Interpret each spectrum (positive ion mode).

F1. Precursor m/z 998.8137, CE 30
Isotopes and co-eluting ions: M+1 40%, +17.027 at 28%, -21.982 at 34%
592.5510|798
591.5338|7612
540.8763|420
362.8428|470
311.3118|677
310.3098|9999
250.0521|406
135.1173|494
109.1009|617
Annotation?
Likely formula C58H112NO9P ([M+H]+, ion C58H113NO9P+). Likely class: Glycerophospholipids. It comes off at 1209 s.
Candidates for C58H112NO9P [M+H]+, with the chance of each: 11% CCCCCCCCC=CCCCCCCCC(=O)OC(COC(=O)CCCCCCCCCCCCCCCC)COP(=O)(O)OCCNC(=O)CCCCCCCCCCCCCCCCC; 8% CCCCCCCCC=CCCCCCCCC(=O)OCC(COP(=O)(O)OCCNC(=O)CCCCCCCCCCCCCCCCC)OC(=O)CCCCCCCCCCCCCCCC; 81% something else
Annotated peaks: m/z 109.1009 C8H13+; m/z 135.1173 C10H15+; m/z 310.3098 C20H40NO+; m/z 591.5338 C38H71O4+

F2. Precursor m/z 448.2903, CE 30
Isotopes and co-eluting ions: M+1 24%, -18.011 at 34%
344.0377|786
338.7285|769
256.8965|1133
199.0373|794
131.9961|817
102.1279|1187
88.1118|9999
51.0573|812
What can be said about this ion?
Low-mass fragments fit 102.1279 C6H16N+, 88.1118 C5H14N+. It comes off at 1210 s.

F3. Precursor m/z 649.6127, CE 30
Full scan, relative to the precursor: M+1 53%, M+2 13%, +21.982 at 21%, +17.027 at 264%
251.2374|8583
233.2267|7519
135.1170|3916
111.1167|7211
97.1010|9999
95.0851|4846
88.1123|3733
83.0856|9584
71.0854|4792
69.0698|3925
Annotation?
Tentative composition C42H81O4+. It comes off at 1210 s.
Annotated peaks: m/z 69.0698 C5H9+; m/z 71.0854 C5H11+; m/z 83.0856 C6H11+; m/z 95.0851 C7H11+; m/z 97.1010 C7H13+; m/z 111.1167 C8H15+; m/z 135.1170 C10H15+; m/z 233.2267 C17H29+; m/z 251.2374 C17H31O+

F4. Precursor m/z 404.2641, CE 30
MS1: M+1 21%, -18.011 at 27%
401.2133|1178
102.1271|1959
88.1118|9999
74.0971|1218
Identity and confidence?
Tentative composition C20H38NO7+. It comes off at 1210 s.
Annotated peaks: m/z 74.0971 C4H12N+; m/z 88.1118 C5H14N+; m/z 102.1271 C6H16N+

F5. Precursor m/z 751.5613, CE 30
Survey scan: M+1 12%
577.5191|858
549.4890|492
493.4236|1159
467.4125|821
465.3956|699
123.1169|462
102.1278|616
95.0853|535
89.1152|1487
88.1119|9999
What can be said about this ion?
Low-mass fragments fit 102.1278 C6H16N+, 95.0853 C7H11+, 88.1119 C5H14N+. It comes off at 1210 s.

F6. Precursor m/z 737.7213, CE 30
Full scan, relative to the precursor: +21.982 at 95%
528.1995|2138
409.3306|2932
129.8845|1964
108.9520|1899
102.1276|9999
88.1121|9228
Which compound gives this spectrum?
Tentative composition C47H94NO4+. The selected precursor is its M+1 isotope peak. It comes off at 1210 s.

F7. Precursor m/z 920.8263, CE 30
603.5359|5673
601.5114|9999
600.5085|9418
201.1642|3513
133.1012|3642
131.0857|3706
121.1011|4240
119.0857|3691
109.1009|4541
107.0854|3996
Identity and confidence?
Low-mass fragments fit 133.1012 C10H13+, 131.0857 C10H11+, 121.1011 C9H13+, 119.0857 C9H11+, 109.1009 C8H13+, 107.0854 C8H11+. The spectrum may be mixed. It comes off at 1210 s.

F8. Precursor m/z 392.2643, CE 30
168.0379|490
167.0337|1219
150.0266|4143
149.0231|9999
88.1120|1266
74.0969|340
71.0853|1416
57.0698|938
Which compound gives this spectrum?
Low-mass fragments fit 88.1120 C5H14N+, 71.0853 C5H11+, 57.0698 C4H9+. The spectrum may be mixed. It comes off at 1210 s.

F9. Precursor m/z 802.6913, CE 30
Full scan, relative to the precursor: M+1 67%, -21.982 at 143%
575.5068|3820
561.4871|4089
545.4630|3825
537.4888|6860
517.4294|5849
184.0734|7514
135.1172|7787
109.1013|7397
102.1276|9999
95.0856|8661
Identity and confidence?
Low-mass fragments fit 109.1013 C8H13+, 102.1276 C6H16N+, 95.0856 C7H11+. It comes off at 1211 s.

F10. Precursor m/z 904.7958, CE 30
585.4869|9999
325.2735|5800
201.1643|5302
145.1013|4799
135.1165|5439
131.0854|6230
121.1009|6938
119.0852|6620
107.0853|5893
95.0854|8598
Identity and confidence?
Ion formula C56H106NO7+; adduct and structure open. Likely class: Glycerolipids. This scan alone may not settle the call. The spectrum may be mixed. It comes off at 1211 s.
Annotated peaks: m/z 95.0854 C7H11+; m/z 107.0853 C8H11+; m/z 119.0852 C9H11+; m/z 121.1009 C9H13+; m/z 131.0854 C10H11+; m/z 135.1165 C10H15+; m/z 145.1013 C11H13+; m/z 201.1643 C15H21+; m/z 325.2735 C20H37O3+

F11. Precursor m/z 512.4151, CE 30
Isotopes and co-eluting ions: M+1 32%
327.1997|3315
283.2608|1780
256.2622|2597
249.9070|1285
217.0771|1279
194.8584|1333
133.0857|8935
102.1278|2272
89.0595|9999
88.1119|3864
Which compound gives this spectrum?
Tentative composition C26H58NO8+. It comes off at 1211 s.
Annotated peaks: m/z 89.0595 C4H9O2+; m/z 133.0857 C6H13O3+; m/z 256.2622 C16H34NO+

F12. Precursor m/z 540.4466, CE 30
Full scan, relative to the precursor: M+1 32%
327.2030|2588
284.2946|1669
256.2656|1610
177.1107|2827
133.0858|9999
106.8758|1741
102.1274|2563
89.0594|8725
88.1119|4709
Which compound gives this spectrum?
Tentative composition C28H62NO8+. Likely class: Organooxygen compounds. It comes off at 1212 s.
Annotated peaks: m/z 284.2946 C18H38NO+

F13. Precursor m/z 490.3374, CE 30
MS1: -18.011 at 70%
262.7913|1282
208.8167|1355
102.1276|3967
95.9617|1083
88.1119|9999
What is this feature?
Low-mass fragments fit 102.1276 C6H16N+, 88.1119 C5H14N+. Tentative formulas, best first: C25H48NO8+ (score 0.32, explains 61%). It comes off at 1212 s.

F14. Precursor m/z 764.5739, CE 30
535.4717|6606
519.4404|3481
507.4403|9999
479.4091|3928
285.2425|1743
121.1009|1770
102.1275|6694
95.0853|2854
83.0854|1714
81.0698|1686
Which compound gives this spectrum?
Low-mass fragments fit 121.1009 C9H13+, 102.1275 C6H16N+, 95.0853 C7H11+, 83.0854 C6H11+, 81.0698 C6H9+. The spectrum may be mixed. It comes off at 1213 s.

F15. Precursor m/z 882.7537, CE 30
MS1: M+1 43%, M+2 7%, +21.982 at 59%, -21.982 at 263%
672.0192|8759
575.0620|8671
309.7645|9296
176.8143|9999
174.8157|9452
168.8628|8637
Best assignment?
Tentative composition C56H100NO6+. This scan alone may not settle the call. Much of the strong signal is not assigned to this ion. It comes off at 1213 s.

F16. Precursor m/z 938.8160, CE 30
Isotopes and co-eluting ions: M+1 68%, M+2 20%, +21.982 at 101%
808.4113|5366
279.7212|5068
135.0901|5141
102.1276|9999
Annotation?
Tentative composition C60H108NO6+. It comes off at 1213 s.

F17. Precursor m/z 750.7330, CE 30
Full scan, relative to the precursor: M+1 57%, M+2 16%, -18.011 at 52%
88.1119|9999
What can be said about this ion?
Tentative composition C48H96NO4+. This scan alone may not settle the call. It comes off at 1214 s.

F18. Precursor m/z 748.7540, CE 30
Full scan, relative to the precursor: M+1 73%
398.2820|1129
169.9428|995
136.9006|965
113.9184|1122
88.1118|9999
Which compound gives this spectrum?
Tentative composition C49H98NO3+. It comes off at 1214 s.
Annotated peaks: m/z 88.1118 C5H14N+

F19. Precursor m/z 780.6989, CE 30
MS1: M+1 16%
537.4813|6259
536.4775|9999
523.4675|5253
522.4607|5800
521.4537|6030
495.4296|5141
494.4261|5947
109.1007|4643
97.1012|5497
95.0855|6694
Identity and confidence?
Tentative composition C48H92NO6+. The selected precursor is its M+2 isotope peak. It comes off at 1214 s.

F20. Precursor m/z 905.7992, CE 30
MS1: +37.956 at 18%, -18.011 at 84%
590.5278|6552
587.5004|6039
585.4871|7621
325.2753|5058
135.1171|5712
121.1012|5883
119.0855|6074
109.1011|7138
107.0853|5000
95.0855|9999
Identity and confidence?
Ion formula C56H106NO7+; adduct and structure open. Likely class: Glycerolipids. The selected precursor is its M+1 isotope peak. It comes off at 1215 s.

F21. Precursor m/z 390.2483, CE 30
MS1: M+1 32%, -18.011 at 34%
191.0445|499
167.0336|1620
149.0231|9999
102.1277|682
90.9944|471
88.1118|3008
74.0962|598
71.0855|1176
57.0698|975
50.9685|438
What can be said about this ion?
Low-mass fragments fit 102.1277 C6H16N+, 88.1118 C5H14N+, 74.0962 C4H12N+, 71.0855 C5H11+, 57.0698 C4H9+. It comes off at 1215 s.

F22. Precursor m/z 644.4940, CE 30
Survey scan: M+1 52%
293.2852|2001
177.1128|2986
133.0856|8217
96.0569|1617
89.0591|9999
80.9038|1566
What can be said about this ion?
Likely formula C32H66O11 ([M+NH4]+, ion C32H70NO11+). Likely class: Organooxygen compounds. It comes off at 1215 s.
Candidates for C32H66O11 [M+NH4]+, with the chance of each: 37% CCCCCCCCCCCCOCCOCCOCCOCCOCCOCCOCCOCCOCCOCCO; 6% CC(C)CC(C)CC(CC(C)C)OCCOCCOCCOCCOCCOCCOCCOCCOCCOCCO; 4% CCCCCCCCCCC(C)OCCOCCOCCOCCOCCOCCOCCOCCOCCOCCO (in silico); 53% something else
Annotated peaks: m/z 89.0591 C4H9O2+; m/z 133.0856 C6H13O3+

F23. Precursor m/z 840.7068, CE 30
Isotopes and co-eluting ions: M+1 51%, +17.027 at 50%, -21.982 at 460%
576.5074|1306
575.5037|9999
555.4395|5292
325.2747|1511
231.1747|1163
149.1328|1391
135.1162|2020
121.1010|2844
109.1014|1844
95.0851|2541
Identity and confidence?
Tentative composition C53H94NO6+. It comes off at 1215 s.
Annotated peaks: m/z 95.0851 C7H11+; m/z 109.1014 C8H13+; m/z 121.1010 C9H13+; m/z 135.1162 C10H15+; m/z 149.1328 C11H17+; m/z 231.1747 C16H23O+; m/z 555.4395 C36H59O4+; m/z 575.5037 C37H67O4+

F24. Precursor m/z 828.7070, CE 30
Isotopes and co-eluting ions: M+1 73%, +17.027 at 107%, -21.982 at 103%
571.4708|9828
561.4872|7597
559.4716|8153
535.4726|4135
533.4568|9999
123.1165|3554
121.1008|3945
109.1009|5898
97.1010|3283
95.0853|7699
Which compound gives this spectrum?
Likely formula C52H90O6 ([M+NH4]+, ion C52H94NO6+). Likely class: Glycerolipids. It comes off at 1215 s.
Annotated peaks: m/z 95.0853 C7H11+; m/z 97.1010 C7H13+; m/z 109.1009 C8H13+; m/z 121.1008 C9H13+; m/z 123.1165 C9H15+; m/z 533.4568 C34H61O4+; m/z 535.4726 C34H63O4+; m/z 559.4716 C36H63O4+; m/z 561.4872 C36H65O4+; m/z 571.4708 C37H63O4+

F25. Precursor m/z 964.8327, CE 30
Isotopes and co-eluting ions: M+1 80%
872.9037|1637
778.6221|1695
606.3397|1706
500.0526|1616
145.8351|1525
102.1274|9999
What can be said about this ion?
Tentative composition C62H110NO6+. It comes off at 1216 s.

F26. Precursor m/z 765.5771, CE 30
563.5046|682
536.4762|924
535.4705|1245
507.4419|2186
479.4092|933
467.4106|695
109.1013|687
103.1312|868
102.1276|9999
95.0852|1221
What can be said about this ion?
Low-mass fragments fit 109.1013 C8H13+, 102.1276 C6H16N+, 95.0852 C7H11+. The spectrum may be mixed. It comes off at 1216 s.

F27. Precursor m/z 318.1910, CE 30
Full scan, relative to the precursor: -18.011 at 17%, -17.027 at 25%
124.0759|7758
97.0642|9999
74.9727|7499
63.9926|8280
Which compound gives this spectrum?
Tentative composition C15H28NO6+. It comes off at 1216 s.
Annotated peaks: m/z 97.0642 C6H9O+; m/z 124.0759 C7H10NO+ (C8H18O5 lost)

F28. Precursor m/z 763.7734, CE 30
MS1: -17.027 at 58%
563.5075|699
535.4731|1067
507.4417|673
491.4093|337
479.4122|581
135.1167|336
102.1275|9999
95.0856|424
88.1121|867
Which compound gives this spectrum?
Tentative composition C50H100NO3+. The selected precursor is its M+1 isotope peak. It comes off at 1216 s.

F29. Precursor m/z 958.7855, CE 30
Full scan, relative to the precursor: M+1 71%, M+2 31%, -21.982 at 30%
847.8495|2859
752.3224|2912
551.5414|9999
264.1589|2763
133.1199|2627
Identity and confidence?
Tentative composition C62H104NO6+. It comes off at 1217 s.
Annotated peaks: m/z 264.1589 C15H22NO3+; m/z 551.5414 C39H69N+•

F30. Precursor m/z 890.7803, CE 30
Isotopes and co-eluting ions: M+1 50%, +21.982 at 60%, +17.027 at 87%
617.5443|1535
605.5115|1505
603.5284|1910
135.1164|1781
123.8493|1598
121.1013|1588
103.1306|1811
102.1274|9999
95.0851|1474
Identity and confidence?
Ion formula C55H104NO7+; adduct and structure open. Likely class: Glycerolipids. This scan alone may not settle the call. It comes off at 1217 s.
Annotated peaks: m/z 95.0851 C7H11+; m/z 121.1013 C9H13+; m/z 135.1164 C10H15+; m/z 605.5115 C38H69O5+

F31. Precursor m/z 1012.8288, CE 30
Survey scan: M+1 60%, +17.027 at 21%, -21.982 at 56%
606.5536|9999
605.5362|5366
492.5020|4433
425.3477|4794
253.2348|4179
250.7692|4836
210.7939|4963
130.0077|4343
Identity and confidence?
Ion formula C59H115NO9P+; adduct and structure open. This scan alone may not settle the call. Much of the strong signal is not assigned to this ion. It comes off at 1217 s.

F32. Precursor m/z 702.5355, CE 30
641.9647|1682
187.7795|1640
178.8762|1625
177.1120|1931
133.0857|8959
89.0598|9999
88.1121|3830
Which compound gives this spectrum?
Tentative composition C35H76NO12+. Likely class: Organooxygen compounds. It comes off at 1218 s.
Annotated peaks: m/z 89.0598 C4H9O2+; m/z 133.0857 C6H13O3+; m/z 177.1120 C8H17O4+

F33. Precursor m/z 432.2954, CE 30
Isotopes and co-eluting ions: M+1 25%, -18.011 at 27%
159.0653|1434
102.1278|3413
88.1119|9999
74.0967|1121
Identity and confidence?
Tentative composition C22H42NO7+. It comes off at 1218 s.
Candidates for C22H38O7 [M+NH4]+, with the chance of each: 14% Ascorbyl palmitate, CCCCCCCCCCCCCCCC(=O)OCC(O)C1OC(=O)C(O)=C1O; 86% something else
Annotated peaks: m/z 74.0967 C4H12N+; m/z 88.1119 C5H14N+; m/z 102.1278 C6H16N+; m/z 159.0653 C7H11O4+

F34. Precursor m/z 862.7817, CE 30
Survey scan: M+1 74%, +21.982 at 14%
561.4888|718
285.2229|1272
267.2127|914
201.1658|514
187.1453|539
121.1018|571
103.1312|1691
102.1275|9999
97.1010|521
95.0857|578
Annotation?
Low-mass fragments fit 102.1275 C6H16N+, 97.1010 C7H13+, 95.0857 C7H11+. It comes off at 1218 s.

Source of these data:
Organism: Caenorhabditis elegans
Instrument: Thermo Orbitrap ID-X Tribrid
Genotype: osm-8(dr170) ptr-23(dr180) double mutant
Time: day 1 adult
Medium: NGM plates with OP50, 51 mM NaCl
Method: positive mode lipidomics, C18
Material: whole worms (day 1 adults)
This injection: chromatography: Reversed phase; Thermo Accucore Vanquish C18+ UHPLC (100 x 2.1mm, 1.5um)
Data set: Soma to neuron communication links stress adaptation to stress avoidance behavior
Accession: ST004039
